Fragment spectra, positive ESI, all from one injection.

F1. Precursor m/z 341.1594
99.0805 ... 65 "C6H11O+", 157.1017 ... 35 "C12H13+", 175.0752 ... 40 "C11H11O2+", 189.0912 ... 66 "C12H13O2+", 193.0860 ... 35 "C11H13O3+", 203.0702 ... 51
203.1068 ... 75 "C13H15O2+", 207.1016 ... 32 "C12H15O3+", 217.0861 ... 45, 217.1225 ... 47 "C14H17O2+", 221.0812 ... 43 "C12H13O4+", 221.1176 ... 43 "C13H17O3+"
231.1017 ... 69 "C14H15O3+", 235.0968 ... 46 "C13H15O4+", 235.1332 ... 38 "C14H19O3+", 245.1174 ... 62 "C15H17O3+ (loss of C2H8O4)", 249.0765 ... 41, 249.1126 ... 61 "C14H17O4+ (loss of C3H8O3)"
263.0920 ... 36 "C14H15O5+ (loss of C3H10O2)", 263.1281 ... 93 "C15H19O4+ (loss of C2H6O3)", 267.1228 ... 33 "C14H19O5+ (loss of C3H6O2)", 269.2309 ... 100, 277.1071 ... 50 "C15H17O5+ (loss of C2H8O2)", 281.1020 ... 44 "C14H17O6+ (loss of C3H8O)"
281.1385 ... 53 "C15H21O5+ (loss of C2H4O2)", 291.1232 ... 59 "C16H19O5+ (loss of CH6O2)", 309.1326 ... 63 "C16H21O6+ (loss of CH4O)", 323.1475 ... 54
Best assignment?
Likely formula C17H24O7 ([M+H]+, ion C17H25O7+). Retention time: 15.0 min.

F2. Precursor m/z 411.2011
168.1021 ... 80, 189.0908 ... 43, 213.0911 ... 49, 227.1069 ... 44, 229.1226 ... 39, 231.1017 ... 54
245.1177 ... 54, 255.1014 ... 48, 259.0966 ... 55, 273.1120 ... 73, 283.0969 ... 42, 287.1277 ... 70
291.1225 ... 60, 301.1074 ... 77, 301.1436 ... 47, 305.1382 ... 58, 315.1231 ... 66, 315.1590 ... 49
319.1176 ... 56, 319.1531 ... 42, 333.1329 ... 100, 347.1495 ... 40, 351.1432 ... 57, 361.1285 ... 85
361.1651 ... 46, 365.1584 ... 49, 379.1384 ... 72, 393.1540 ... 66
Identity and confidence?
Likely formula C21H30O8 ([M+H]+, ion C21H31O8+). Retention time: 15.1 min.

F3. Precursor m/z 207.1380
69.0700 ... 10 "C5H9+", 85.0649 ... 7 "C5H9O+", 95.0492 ... 9 "C6H7O+", 105.0699 ... 7 "C8H9+", 107.0856 ... 28 "C8H11+", 109.0649 ... 8 "C7H9O+ (loss of C6H10O)"
119.0856 ... 22 "C9H11+ (loss of C4H8O2)", 121.1013 ... 10 "C9H13+ (loss of C4H6O2)", 123.0805 ... 7 "C8H11O+ (loss of C5H8O)", 129.0335 ... 8, 133.1013 ... 8 "C10H13+ (loss of C3H6O2)", 137.0963 ... 9 "C9H13O+ (loss of C4H6O)"
147.0441 ... 100, 147.0805 ... 20 "C10H11O+ (loss of C3H8O)", 147.1169 ... 39 "C11H15+ (loss of C2H4O2)", 149.0962 ... 40 "C10H13O+ (loss of C3H6O)", 151.0755 ... 14 "C9H11O2+ (loss of C4H8)", 161.0598 ... 30
161.0961 ... 10 "C11H13O+ (loss of C2H6O)", 161.1326 ... 8 "C12H17+ (loss of CH2O2)", 165.1275 ... 30 "C11H17O+ (loss of C2H2O)", 171.1169 ... 9 "C13H15+ (loss of 2 H2O)", 175.0391 ... 40, 175.0754 ... 14
179.0704 ... 10, 189.0547 ... 25, 189.1275 ... 43 "C13H17O+ (loss of H2O)", 207.1381 ... 97 "C13H19O2+ (precursor)"
What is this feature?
Composition C13H19O2+; not identified further. Retention time: 15.1 min.
Candidates for C13H18O2 [M+H]+, with the chance of each: 3,5,5-trimethyl-4-[(E)-3-oxobut-1-enyl]cyclohex-2-en-1-one, CC(=O)C=CC1C(C)=CC(=O)CC1(C)C 0.08; 4-Oxo-b-ionone, CC(=O)C=CC1=C(C)C(=O)CCC1(C)C 0.03; none of these 0.89

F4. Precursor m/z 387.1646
163.0753 ... 42 "C10H11O2+", 189.0914 ... 50 "C12H13O2+", 191.1069 ... 43 "C12H15O2+", 203.1066 ... 44 "C13H15O2+", 207.1015 ... 61 "C12H15O3+", 217.0863 ... 73
221.0811 ... 44 "C12H13O4+", 231.1018 ... 43, 235.0973 ... 60 "C13H15O4+", 245.0812 ... 65, 249.1123 ... 74 "C14H17O4+", 253.1074 ... 41 "C13H17O5+"
259.0969 ... 43 "C15H15O4+", 263.0918 ... 54, 267.1020 ... 45 "C17H15O3+", 267.1224 ... 41 "C14H19O5+", 267.1382 ... 41, 277.1073 ... 100 "C15H17O5+"
281.1177 ... 44, 291.1229 ... 50 "C16H19O5+ (loss of C2H8O4)", 295.1174 ... 66 "C15H19O6+ (loss of C3H8O3)", 305.1019 ... 53 "C16H17O6+ (loss of C2H10O3)", 309.1330 ... 68 "C16H21O6+ (loss of C2H6O3)", 327.1264 ... 47
327.1615 ... 53, 337.1256 ... 63, 341.1752 ... 43, 369.1725 ... 52
Identity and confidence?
Likely formula C18H26O9 ([M+H]+, ion C18H27O9+). Retention time: 15.2 min.

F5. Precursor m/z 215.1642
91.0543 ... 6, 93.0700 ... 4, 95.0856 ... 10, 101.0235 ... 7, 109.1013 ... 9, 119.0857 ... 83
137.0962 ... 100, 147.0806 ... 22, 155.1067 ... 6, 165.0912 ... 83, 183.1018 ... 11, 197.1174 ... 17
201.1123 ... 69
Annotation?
Likely formula C12H22O3 ([M+H]+, ion C12H23O3+). Much of the strong signal is not assigned to this ion. Retention time: 15.2 min.

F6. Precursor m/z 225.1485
105.0700 ... 18 "C8H9+", 107.0857 ... 17 "C8H11+", 109.0649 ... 15 "C7H9O+", 109.1013 ... 95 "C8H13+", 119.0857 ... 40 "C9H11+", 121.1013 ... 24 "C9H13+"
123.0806 ... 20 "C8H11O+", 133.1013 ... 14 "C10H13+ (loss of C3H8O3)", 137.0599 ... 14 "C8H9O2+ (loss of C5H12O)", 137.0963 ... 20 "C9H13O+ (loss of C4H8O2)", 147.0806 ... 30 "C10H11O+ (loss of C3H10O2)", 147.1170 ... 26 "C11H15+ (loss of C2H6O3)"
149.0963 ... 22 "C10H13O+ (loss of C3H8O2)", 151.0755 ... 24 "C9H11O2+ (loss of C4H10O)", 151.1118 ... 15 "C10H15O+ (loss of C3H6O2)", 161.1327 ... 18 "C12H17+ (loss of CH2O2 + H2O)", 165.0548 ... 18, 165.0912 ... 100 "C10H13O2+ (loss of C3H8O)"
165.1276 ... 23 "C11H17O+ (loss of C2H4O2)", 169.0498 ... 17, 179.1068 ... 23 "C11H15O2+ (loss of C2H6O)", 179.1431 ... 15 "C12H19O+ (loss of CH2O2)", 189.1275 ... 15 "C13H17O+ (loss of 2 H2O)", 193.0862 ... 91
193.1223 ... 13 "C12H17O2+ (loss of CH4O)", 207.1020 ... 17, 207.1382 ... 47 "C13H19O2+ (loss of H2O)", 225.1487 ... 35 "C13H21O3+ (precursor)"
Identity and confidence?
Likely formula C13H20O3 ([M+H]+, ion C13H21O3+). Retention time: 15.2 min.

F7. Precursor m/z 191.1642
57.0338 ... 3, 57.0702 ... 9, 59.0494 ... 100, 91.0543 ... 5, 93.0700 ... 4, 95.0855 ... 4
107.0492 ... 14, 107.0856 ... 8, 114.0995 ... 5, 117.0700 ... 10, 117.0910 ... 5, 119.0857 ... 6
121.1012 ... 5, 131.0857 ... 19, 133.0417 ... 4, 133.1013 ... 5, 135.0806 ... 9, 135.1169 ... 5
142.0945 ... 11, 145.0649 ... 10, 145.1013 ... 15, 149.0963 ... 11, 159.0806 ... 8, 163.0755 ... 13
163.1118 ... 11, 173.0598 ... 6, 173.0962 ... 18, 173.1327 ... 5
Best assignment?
Likely formula C10H22O3 ([M+H]+, ion C10H23O3+). Retention time: 15.2 min.

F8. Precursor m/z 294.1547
105.0183 ... 3, 115.0389 ... 3, 129.0182 ... 3, 133.0498 ... 8 "C5H9O4+", 157.0497 ... 100 "C7H9O4+", 160.0837 ... 3
160.1203 ... 3, 174.0912 ... 3, 174.0996 ... 3, 188.0788 ... 2, 188.1153 ... 3, 202.0861 ... 4
203.0916 ... 27 "C9H15O5+ (loss of C3H9NO2)", 206.1260 ... 3, 216.0743 ... 3, 216.1104 ... 3, 216.2350 ... 2, 216.2477 ... 3
220.0963 ... 4, 234.0748 ... 3, 234.1103 ... 9, 234.1227 ... 3, 234.1486 ... 3, 262.0718 ... 4
262.1051 ... 11, 262.1430 ... 9, 276.1212 ... 6, 277.1285 ... 3
Identity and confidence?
[M+NH4]+ of C12H20O7, probably Triethyl citrate, CCOC(=O)CC(O)(CC(=O)OCC)C(=O)OCC. Likely class: Carboxylic acids and derivatives. Retention time: 15.2 min.
Candidates for C12H20O7 [M+NH4]+, with the chance of each: Triethyl citrate, CCOC(=O)CC(O)(CC(=O)OCC)C(=O)OCC 0.82; none of these 0.18

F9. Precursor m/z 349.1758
212.1075 ... 3, 229.1338 ... 3, 243.1133 ... 6 "C14H15N2O2+", 243.1368 ... 2, 257.1287 ... 62 "C15H17N2O2+ (loss of C3H8O3)", 271.1333 ... 3
285.1236 ... 100 "C16H17N2O3+ (loss of C2H8O2)", 289.1067 ... 2, 303.1594 ... 2, 317.1501 ... 58 "C17H21N2O4+ (loss of CH4O)", 331.1545 ... 2
Annotation?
Likely formula C18H24N2O5 ([M+H]+, ion C18H25N2O5+). Retention time: 15.3 min.

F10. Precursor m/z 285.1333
95.0492 ... 33 "C6H7O+", 119.0856 ... 32 "C9H11+", 147.0805 ... 46 "C10H11O+", 147.1169 ... 29 "C11H15+", 151.0756 ... 37 "C9H11O2+", 161.0963 ... 30 "C11H13O+"
165.0912 ... 53 "C10H13O2+", 175.0756 ... 50 "C11H11O2+", 175.1119 ... 63 "C12H15O+", 177.0914 ... 28 "C11H13O2+", 179.0704 ... 47 "C10H11O3+", 179.1069 ... 47 "C11H15O2+"
189.1278 ... 28 "C13H17O+ (loss of CH4O5)", 193.0862 ... 81 "C11H13O3+ (loss of C3H8O3)", 193.1225 ... 46 "C12H17O2+ (loss of C2H4O4)", 203.1068 ... 37 "C13H15O2+ (loss of CH6O4)", 207.1018 ... 71 "C12H15O3+ (loss of C2H6O3)", 207.1382 ... 32 "C13H19O2+ (loss of CH2O4)"
211.0967 ... 60 "C11H15O4+ (loss of C3H6O2)", 217.1226 ... 42, 221.0811 ... 67 "C12H13O4+ (loss of C2H8O2)", 221.1174 ... 45 "C13H17O3+ (loss of CH2O2 + H2O)", 225.1125 ... 84 "C12H17O4+ (loss of C2H4O2)", 235.0967 ... 50 "C13H15O4+ (loss of CH6O2)"
235.1331 ... 75, 240.2323 ... 94, 253.1076 ... 100 "C13H17O5+ (loss of CH4O)", 285.1322 ... 34 "C14H21O6+ (precursor)"
What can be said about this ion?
Likely formula C14H20O6 ([M+H]+, ion C14H21O6+). Retention time: 15.4 min.

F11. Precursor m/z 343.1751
163.0755 ... 94 "C10H11O2+", 167.0704 ... 77 "C9H11O3+", 173.0963 ... 56 "C12H13O+", 177.0912 ... 64 "C11H13O2+", 187.1119 ... 54 "C13H15O+", 191.0705 ... 68
191.1068 ... 59 "C12H15O2+", 195.1015 ... 51 "C11H15O3+", 205.0861 ... 94, 205.1225 ... 52 "C13H17O2+", 215.1069 ... 57 "C14H15O2+", 219.0654 ... 58
219.1021 ... 59, 223.0973 ... 58 "C12H15O4+", 233.0810 ... 100, 233.1176 ... 92 "C14H17O3+", 247.1331 ... 62 "C15H19O3+ (loss of C2H8O4)", 251.0918 ... 100
251.1284 ... 62 "C14H19O4+ (loss of C3H8O3)", 261.1128 ... 76 "C15H17O4+ (loss of C2H10O3)", 265.1073 ... 85 "C14H17O5+ (loss of C3H10O2)", 265.1438 ... 59 "C15H21O4+ (loss of C2H6O3)", 279.0874 ... 50, 279.1231 ... 59 "C15H19O5+ (loss of C2H8O2)"
283.1338 ... 66, 293.1387 ... 94 "C16H21O5+ (loss of CH6O2)", 297.1500 ... 60, 311.1144 ... 79
What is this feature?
Likely formula C17H26O7 ([M+H]+, ion C17H27O7+). Retention time: 15.4 min.

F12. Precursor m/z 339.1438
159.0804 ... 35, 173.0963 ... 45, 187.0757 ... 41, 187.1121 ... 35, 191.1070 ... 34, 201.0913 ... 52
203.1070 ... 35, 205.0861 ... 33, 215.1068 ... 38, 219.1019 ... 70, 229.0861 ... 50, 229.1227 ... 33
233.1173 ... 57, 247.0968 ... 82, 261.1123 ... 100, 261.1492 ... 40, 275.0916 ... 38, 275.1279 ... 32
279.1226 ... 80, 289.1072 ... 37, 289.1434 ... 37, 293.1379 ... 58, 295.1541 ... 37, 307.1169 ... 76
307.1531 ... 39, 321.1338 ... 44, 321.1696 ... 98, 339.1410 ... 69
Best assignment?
Neutral losses: H2O to 321.1338, CH4O to 307.1169, CH2O2 to 293.1379, C2H4O2 to 279.1226. Retention time: 15.4 min.

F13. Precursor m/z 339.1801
159.0807 ... 42 "C11H11O+", 173.0963 ... 51 "C12H13O+", 177.0912 ... 37 "C11H13O2+", 187.0755 ... 45, 187.1120 ... 38 "C13H15O+", 191.1066 ... 37 "C12H15O2+"
201.0912 ... 60, 203.1069 ... 37 "C13H15O2+", 205.0862 ... 46 "C12H13O3+", 215.0704 ... 37, 215.1069 ... 41, 219.1018 ... 86 "C13H15O3+"
229.0860 ... 52, 233.1176 ... 62 "C14H17O3+", 243.1383 ... 36 "C16H19O2+ (loss of C2H8O4)", 247.0967 ... 89, 261.1126 ... 93 "C15H17O4+ (loss of C3H10O2)", 261.1489 ... 50 "C16H21O3+ (loss of C2H6O3)"
275.0915 ... 40, 275.1280 ... 41 "C16H19O4+ (loss of C2H8O2)", 279.1228 ... 88 "C15H19O5+ (loss of C3H8O)", 289.1076 ... 59, 289.1438 ... 45 "C17H21O4+ (loss of CH6O2)", 293.1385 ... 48 "C16H21O5+ (loss of C2H6O)"
307.1172 ... 75, 321.1336 ... 39, 321.1694 ... 100 "C18H25O5+ (loss of H2O)", 339.1769 ... 42 "C18H27O6+ (precursor)"
What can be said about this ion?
Likely formula C18H26O6 ([M+H]+, ion C18H27O6+). Retention time: 15.4 min.

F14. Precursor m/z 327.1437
98.9843 ... 100, 123.0806 ... 32 "C8H11O+", 161.0961 ... 42 "C11H13O+", 174.9922 ... 33, 175.0755 ... 48 "C11H11O2+", 189.0912 ... 68 "C12H13O2+"
193.0861 ... 40 "C11H13O3+", 203.0703 ... 35, 203.1068 ... 39 "C13H15O2+", 207.1017 ... 74 "C12H15O3+", 217.0863 ... 59 "C13H13O3+", 217.1224 ... 62 "C14H17O2+"
221.1175 ... 49 "C13H17O3+", 231.1019 ... 42 "C14H15O3+ (loss of C2H8O4)", 235.0969 ... 92 "C13H15O4+ (loss of C3H8O3)", 235.1333 ... 32 "C14H19O3+ (loss of C2H4O4)", 249.1126 ... 69 "C14H17O4+ (loss of C2H6O3)", 253.1071 ... 36 "C13H17O5+ (loss of C3H6O2)"
259.1332 ... 56, 263.0922 ... 50 "C14H15O5+ (loss of C2H8O2)", 263.1283 ... 33 "C15H19O4+ (loss of CH2O2 + H2O)", 267.1230 ... 86 "C14H19O5+ (loss of C2H4O2)", 277.1074 ... 73 "C15H17O5+ (loss of CH6O2)", 277.1436 ... 60
281.1384 ... 37 "C15H21O5+ (loss of CH2O2)", 295.1177 ... 68 "C15H19O6+ (loss of CH4O)", 295.1534 ... 33, 327.1422 ... 37 "C16H23O7+ (precursor)"
Which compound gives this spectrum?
Likely formula C16H22O7 ([M+H]+, ion C16H23O7+). Retention time: 15.4 min.

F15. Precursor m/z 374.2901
60.0447 ... 100 "C2H6NO+", 107.0857 ... 7 "C8H11+", 125.0963 ... 5 "C8H13O+", 142.1229 ... 13 "C8H16NO+", 151.0755 ... 5 "C9H11O2+", 160.1334 ... 88 "C8H18NO2+"
175.1121 ... 5 "C12H15O+", 187.1335 ... 7 "C10H19O3+", 193.1227 ... 22 "C12H17O2+", 196.1334 ... 11 "C11H18NO2+", 203.1281 ... 5 "C10H19O4+", 215.1649 ... 8 "C12H23O3+"
218.2183 ... 7, 218.2291 ... 5, 225.1486 ... 66, 228.1596 ... 13 "C12H22NO3+", 233.0816 ... 5, 242.1748 ... 6 "C13H24NO3+"
247.0967 ... 8, 279.1228 ... 7, 297.1329 ... 5, 304.1649 ... 5, 307.1188 ... 6, 307.2273 ... 5 "C19H31O3+ (loss of CH9NO2)"
325.1289 ... 9, 339.1447 ... 5, 342.2649 ... 16 "C19H36NO4+ (loss of CH4O)", 357.1560 ... 7
Which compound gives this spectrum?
Likely formula C20H39NO5 ([M+H]+, ion C20H40NO5+). Retention time: 15.5 min.

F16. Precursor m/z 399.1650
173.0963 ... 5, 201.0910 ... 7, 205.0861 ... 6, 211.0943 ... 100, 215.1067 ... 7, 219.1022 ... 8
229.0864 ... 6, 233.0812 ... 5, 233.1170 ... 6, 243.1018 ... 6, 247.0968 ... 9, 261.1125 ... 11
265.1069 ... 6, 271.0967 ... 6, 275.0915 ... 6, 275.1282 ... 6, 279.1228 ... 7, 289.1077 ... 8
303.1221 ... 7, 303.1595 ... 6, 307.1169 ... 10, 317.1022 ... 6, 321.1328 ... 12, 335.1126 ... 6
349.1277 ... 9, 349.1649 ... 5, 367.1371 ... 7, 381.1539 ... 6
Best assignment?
Composition C19H27O9+; not identified further. Another ion of the same compound would help confirm this. Much of the strong signal is not assigned to this ion. Retention time: 15.5 min.

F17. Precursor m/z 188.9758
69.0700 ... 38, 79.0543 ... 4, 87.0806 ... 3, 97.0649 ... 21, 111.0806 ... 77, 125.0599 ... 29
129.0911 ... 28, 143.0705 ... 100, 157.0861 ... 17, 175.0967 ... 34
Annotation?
No confident match or formula. Retention time: 15.5 min.

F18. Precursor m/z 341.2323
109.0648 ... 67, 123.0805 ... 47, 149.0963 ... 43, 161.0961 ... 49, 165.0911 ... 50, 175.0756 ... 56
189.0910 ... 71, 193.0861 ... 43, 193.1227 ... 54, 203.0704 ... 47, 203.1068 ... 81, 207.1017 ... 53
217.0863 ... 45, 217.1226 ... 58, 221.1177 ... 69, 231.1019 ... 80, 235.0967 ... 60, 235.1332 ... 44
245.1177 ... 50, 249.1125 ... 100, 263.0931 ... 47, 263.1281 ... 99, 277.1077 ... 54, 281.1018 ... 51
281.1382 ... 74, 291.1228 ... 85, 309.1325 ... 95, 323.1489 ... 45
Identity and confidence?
Best ion formula, uncertain: C19H33O5+. Another ion of the same compound would help confirm this. Much of the strong signal is not assigned to this ion. Retention time: 15.6 min.

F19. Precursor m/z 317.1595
147.0807 ... 8 "C10H11O+", 149.0963 ... 7 "C10H13O+", 151.0756 ... 10 "C9H11O2+", 165.0912 ... 7 "C10H13O2+", 179.0704 ... 60, 179.1069 ... 7 "C11H15O2+"
193.0862 ... 21, 197.0963 ... 6 "C14H13O+", 207.1017 ... 9 "C12H15O3+", 211.1118 ... 5, 215.1066 ... 6 "C14H15O2+", 221.0810 ... 24 "C12H13O4+ (loss of C3H12O3)"
225.1124 ... 67 "C12H17O4+ (loss of C3H8O3)", 229.1224 ... 7, 239.0917 ... 17 "C12H15O5+ (loss of C3H10O2)", 239.1069 ... 6, 243.1015 ... 6, 243.1379 ... 6
253.1074 ... 100 "C13H17O5+ (loss of C2H8O2)", 257.0812 ... 6, 257.1155 ... 10, 257.1304 ... 8, 257.1527 ... 7, 271.1332 ... 8
271.1696 ... 6, 299.1255 ... 6, 299.1639 ... 7, 302.0424 ... 39
What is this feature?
Likely formula C15H24O7 ([M+H]+, ion C15H25O7+). Retention time: 15.6 min.

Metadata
Listed for the study as a whole: Synechococcus, environmental samples
Acquired on: Q Exactive HF
Preparation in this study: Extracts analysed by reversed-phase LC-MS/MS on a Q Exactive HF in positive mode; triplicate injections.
This injection: method: positive mode LC-MS/MS, Q Exactive HF
Dataset: DOM Interlab-LCMS 2021 - Lab24
